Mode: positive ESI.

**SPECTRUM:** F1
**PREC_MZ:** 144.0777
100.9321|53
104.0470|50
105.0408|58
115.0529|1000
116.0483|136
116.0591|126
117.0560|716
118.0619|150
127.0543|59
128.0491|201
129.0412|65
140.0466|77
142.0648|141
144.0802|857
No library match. No confident formula. Low-mass fragments fit 116.0483 C8H6N+, 115.0529 C9H7+. Eluted at 1.6 min.

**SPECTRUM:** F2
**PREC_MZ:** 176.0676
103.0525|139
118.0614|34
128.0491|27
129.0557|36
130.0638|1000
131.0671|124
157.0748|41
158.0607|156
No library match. No confident formula. Low-mass fragments fit 130.0638 C9H8N+, 103.0525 C8H7+. Eluted at 1.7 min.

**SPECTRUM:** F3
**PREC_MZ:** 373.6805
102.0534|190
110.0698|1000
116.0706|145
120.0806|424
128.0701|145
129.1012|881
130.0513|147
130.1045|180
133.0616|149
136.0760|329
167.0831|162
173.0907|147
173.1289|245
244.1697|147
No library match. No confident formula. Low-mass fragments fit 128.0701 C6H10NO2+, 120.0806 C8H10N+, 110.0698 C5H8N3+, 102.0534 C4H8NO2+. Eluted at 3.6 min.

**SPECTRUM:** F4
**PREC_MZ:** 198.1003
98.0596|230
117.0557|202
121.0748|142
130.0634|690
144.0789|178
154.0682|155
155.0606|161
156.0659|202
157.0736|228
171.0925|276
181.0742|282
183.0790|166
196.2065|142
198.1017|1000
Ion formula probably C12H12N3+. Eluted at 3.9 min.

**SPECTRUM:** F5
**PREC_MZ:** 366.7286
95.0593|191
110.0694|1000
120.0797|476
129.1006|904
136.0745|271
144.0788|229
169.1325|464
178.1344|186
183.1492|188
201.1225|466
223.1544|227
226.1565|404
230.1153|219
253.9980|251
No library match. No confident formula. Low-mass fragments fit 144.0788 C10H10N+, 120.0797 C8H10N+, 110.0694 C5H8N3+, 95.0593 C5H7N2+. Eluted at 3.9 min.

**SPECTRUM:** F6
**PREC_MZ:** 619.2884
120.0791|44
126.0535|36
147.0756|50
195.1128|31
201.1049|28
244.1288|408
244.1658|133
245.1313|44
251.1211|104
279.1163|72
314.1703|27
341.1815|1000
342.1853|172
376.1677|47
C29H43N6O7S+; most likely C29H42N6O7S as [M+H]+. No structure assigned. This scan alone may not settle the call. Estimated probability 0.87. Eluted at 4.0 min.
Possible structures for C29H42N6O7S [M+H]+ (probability): CSCCC(N)C(=O)NC(Cc1ccccc1)C(=O)N1CCCC1C(=O)N1CCCC1C(=O)NC(CCC(N)=O)C(=O)O (in silico), p=0.18 | not listed, p=0.82
Assigned peaks: m/z 120.0791 C8H10N+ | m/z 147.0756 C5H11N2O3+ | m/z 251.1211 C9H19N2O6+

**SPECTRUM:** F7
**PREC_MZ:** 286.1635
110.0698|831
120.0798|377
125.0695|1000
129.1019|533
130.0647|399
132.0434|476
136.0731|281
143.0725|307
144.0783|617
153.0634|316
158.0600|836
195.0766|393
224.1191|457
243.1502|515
C15H20N5O+; most likely C15H19N5O as [M+H]+. No structure assigned. This scan alone may not settle the call. Estimated probability 0.71. Eluted at 4.2 min.
Assigned peaks: m/z 110.0698 C5H8N3+ (C10H12N2O lost) | m/z 120.0798 C8H10N+ (C7H10N4O lost) | m/z 125.0695 C6H9N2O+ (C9H11N3 lost) | m/z 129.1019 C6H13N2O+ (C9H7N3 lost) | m/z 130.0647 C9H8N+ (C6H12N4O lost) | m/z 132.0434 C8H6NO+ (C7H14N4 lost) | m/z 136.0731 C6H8N4+• | m/z 143.0725 C10H9N+• | m/z 153.0634 C5H7N5O+• | m/z 195.0766 C12H9N3+•

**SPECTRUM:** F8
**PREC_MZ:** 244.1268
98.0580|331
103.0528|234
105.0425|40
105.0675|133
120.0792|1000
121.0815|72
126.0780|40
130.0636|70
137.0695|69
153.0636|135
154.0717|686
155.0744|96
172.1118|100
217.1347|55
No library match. No confident formula. Precursor loses C3H9NO2 to 153.0636. Eluted at 4.5 min.

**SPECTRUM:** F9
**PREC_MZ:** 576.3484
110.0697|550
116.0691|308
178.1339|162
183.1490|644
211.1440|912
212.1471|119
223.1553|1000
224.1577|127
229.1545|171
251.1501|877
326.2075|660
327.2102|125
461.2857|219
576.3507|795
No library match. No confident formula. Low-mass fragments fit 116.0691 C5H10NO2+, 110.0697 C5H8N3+. Eluted at 4.6 min.

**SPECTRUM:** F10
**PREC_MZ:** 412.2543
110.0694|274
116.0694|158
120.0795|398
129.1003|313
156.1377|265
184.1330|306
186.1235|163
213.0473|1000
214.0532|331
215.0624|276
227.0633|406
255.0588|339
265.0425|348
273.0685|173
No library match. No confident formula. Low-mass fragments fit 156.1377 C9H18NO+, 120.0795 C8H10N+, 116.0694 C5H10NO2+. Eluted at 4.8 min.

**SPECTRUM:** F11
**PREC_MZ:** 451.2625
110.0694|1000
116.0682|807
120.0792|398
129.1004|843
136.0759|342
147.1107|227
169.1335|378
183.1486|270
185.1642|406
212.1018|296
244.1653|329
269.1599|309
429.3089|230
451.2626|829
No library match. No confident formula. Low-mass fragments fit 147.1107 C6H15N2O2+, 120.0792 C8H10N+. Eluted at 4.8 min.

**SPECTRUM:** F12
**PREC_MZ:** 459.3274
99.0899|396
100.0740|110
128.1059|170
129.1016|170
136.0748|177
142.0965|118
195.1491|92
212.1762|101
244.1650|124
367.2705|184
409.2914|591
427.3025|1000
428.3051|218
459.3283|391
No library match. No confident formula. Low-mass fragments fit 136.0748 C8H10NO+, 129.1016 C6H13N2O+, 99.0899 C5H11N2+. Eluted at 4.8 min.

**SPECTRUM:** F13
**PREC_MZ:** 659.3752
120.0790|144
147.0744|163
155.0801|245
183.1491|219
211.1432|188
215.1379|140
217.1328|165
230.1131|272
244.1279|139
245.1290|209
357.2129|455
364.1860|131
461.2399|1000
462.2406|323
Ion formula probably C33H51N6O8+. Estimated probability 0.51. Eluted at 5.0 min.
Assigned peaks: m/z 120.0790 C8H10N+ | m/z 147.0744 C5H11N2O3+ | m/z 155.0801 C7H11N2O2+ | m/z 211.1432 C11H19N2O2+ | m/z 215.1379 C10H19N2O3+ | m/z 217.1328 C13H17N2O+ | m/z 244.1279 C10H18N3O4+ | m/z 245.1290 C19H17+ | m/z 357.2129 C21H29N2O3+

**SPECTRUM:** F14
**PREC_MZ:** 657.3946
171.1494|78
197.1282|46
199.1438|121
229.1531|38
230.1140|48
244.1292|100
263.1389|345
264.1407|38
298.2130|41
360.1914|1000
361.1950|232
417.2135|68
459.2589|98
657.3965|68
Likely CC(C)C(N)C(=O)NC(C(=O)NC(C(=O)N1CCCC1C(=O)N1CCCC1C(=O)NC(Cc1ccccc1)C(=O)O)C(C)C)C(C)C or a close isomer (C34H52N6O7, [M+H]+). Likely class: Polypeptides. Estimated probability 0.70. Eluted at 5.6 min.
Possible structures for C34H52N6O7 [M+H]+ (probability): CC(C)C(N)C(=O)NC(C(=O)NC(C(=O)N1CCCC1C(=O)N1CCCC1C(=O)NC(Cc1ccccc1)C(=O)O)C(C)C)C(C)C, p=0.70 | not listed, p=0.30
Assigned peaks: m/z 298.2130 C20H28NO+ | m/z 360.1914 C24H26NO2+ | m/z 459.2589 C24H35N4O5+ (C10H18N2O2 lost) | m/z 657.3965 C34H53N6O7+ (precursor)

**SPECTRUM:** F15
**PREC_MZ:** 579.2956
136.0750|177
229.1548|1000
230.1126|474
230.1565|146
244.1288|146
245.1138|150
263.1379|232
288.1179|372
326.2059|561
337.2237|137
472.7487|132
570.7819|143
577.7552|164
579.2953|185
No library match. No confident formula. Low-mass fragments fit 136.0750 C8H10NO+. Eluted at 5.6 min.

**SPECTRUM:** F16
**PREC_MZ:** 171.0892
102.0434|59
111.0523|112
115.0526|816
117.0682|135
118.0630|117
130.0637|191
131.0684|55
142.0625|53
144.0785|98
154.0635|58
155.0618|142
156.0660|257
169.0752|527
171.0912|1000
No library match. No confident formula. Precursor loses HCN to 144.0785. Low-mass fragments fit 130.0637 C9H8N+, 117.0682 C9H9+, 115.0526 C9H7+. Eluted at 6.0 min.

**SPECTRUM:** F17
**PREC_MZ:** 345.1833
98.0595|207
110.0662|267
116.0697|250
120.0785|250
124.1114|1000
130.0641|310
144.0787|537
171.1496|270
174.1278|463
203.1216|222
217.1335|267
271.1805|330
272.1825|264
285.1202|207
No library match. No confident formula. Low-mass fragments fit 144.0787 C10H10N+, 130.0641 C9H8N+, 124.1114 C8H14N+, 116.0697 C5H10NO2+, 98.0595 C5H8NO+. Eluted at 6.1 min.

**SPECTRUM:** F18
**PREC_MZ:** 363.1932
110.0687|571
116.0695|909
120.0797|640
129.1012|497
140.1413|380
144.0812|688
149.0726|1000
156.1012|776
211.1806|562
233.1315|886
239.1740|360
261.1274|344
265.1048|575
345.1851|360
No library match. No confident formula. Low-mass fragments fit 156.1012 C8H14NO2+, 140.1413 C9H18N+, 120.0797 C8H10N+, 116.0695 C5H10NO2+. Eluted at 6.1 min.

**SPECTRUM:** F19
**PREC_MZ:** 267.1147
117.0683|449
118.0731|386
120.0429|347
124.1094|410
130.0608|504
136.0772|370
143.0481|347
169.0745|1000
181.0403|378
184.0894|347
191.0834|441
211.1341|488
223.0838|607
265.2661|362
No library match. No confident formula. Low-mass fragments fit 117.0683 C9H9+. Eluted at 6.2 min.

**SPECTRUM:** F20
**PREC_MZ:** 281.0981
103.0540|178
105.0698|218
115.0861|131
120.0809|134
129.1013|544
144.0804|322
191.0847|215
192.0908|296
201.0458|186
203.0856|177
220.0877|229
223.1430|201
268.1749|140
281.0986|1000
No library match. No confident formula. Low-mass fragments fit 129.1013 C6H13N2O+, 115.0861 C5H11N2O+, 105.0698 C8H9+, 103.0540 C8H7+. Eluted at 6.3 min.

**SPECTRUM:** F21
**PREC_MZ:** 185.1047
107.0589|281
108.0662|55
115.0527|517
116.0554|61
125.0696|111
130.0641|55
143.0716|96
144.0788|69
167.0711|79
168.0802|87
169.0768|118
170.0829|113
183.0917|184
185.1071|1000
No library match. No confident formula. Precursor loses C6H6 to 107.0589. Low-mass fragments fit 144.0788 C10H10N+, 130.0641 C9H8N+, 115.0527 C9H7+, 107.0589 C6H7N2+. Eluted at 6.5 min.

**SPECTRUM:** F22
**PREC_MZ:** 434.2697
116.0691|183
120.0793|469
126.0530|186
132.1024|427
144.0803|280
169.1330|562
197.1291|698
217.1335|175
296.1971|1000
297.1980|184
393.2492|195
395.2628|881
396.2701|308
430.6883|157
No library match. No confident formula. Low-mass fragments fit 169.1330 C9H17N2O+, 144.0803 C10H10N+, 120.0793 C8H10N+, 116.0691 C5H10NO2+. Eluted at 6.6 min.

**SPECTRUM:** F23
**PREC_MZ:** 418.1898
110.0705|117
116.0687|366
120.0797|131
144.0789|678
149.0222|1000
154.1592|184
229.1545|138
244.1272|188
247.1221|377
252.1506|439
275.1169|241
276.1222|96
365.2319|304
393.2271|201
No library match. No confident formula. Low-mass fragments fit 144.0789 C10H10N+, 120.0797 C8H10N+, 116.0687 C5H10NO2+. Eluted at 6.7 min.

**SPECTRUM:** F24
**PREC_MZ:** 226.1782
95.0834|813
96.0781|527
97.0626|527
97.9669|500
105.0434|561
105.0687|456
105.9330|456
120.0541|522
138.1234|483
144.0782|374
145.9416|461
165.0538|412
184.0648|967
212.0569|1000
Ion formula probably C13H24NO2+. Much of the strong signal is not assigned to this ion. Eluted at 6.7 min.

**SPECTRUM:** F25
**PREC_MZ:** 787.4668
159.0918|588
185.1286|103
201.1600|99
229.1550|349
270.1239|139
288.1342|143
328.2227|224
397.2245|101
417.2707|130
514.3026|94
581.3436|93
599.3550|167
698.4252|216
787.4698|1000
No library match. No confident formula. Eluted at 7.1 min.

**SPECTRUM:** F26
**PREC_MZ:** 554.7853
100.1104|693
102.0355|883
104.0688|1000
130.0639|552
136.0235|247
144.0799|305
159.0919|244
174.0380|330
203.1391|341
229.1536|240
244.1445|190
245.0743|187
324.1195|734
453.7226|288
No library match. No confident formula. Low-mass fragments fit 144.0799 C10H10N+, 130.0639 C9H8N+, 104.0688 C4H10NO2+, 100.1104 C6H14N+. Eluted at 7.2 min.

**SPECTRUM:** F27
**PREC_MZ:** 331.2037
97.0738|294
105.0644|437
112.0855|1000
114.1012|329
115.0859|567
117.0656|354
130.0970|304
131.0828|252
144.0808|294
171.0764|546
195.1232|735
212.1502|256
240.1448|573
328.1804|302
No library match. No confident formula. Low-mass fragments fit 115.0859 C5H11N2O+, 114.1012 C5H12N3+, 112.0855 C5H10N3+, 105.0644 C3H9N2O2+. Eluted at 7.2 min.

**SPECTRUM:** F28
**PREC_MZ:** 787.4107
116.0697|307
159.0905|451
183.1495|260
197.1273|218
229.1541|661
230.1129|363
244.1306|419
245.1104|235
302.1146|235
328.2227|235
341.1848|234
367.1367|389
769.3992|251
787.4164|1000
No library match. No confident formula. Precursor loses H2O to 769.3992. Low-mass fragments fit 116.0697 C5H10NO2+. Eluted at 7.2 min.

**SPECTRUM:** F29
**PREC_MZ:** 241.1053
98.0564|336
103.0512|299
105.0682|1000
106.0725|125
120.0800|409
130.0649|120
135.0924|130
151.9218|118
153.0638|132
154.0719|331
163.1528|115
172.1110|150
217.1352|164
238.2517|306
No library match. No confident formula. Low-mass fragments fit 172.1110 C12H14N+, 130.0649 C9H8N+, 120.0800 C8H10N+, 105.0682 C8H9+. Eluted at 7.3 min.

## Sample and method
Sample origin: Xenorhabdus
MS platform: impact
Preparation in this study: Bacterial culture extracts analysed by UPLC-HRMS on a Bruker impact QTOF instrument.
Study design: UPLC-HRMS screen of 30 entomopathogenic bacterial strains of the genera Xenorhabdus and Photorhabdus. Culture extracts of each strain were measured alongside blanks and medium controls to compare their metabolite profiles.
Dataset: Xenorhabdus Photorhabdus GoetheUni
Repository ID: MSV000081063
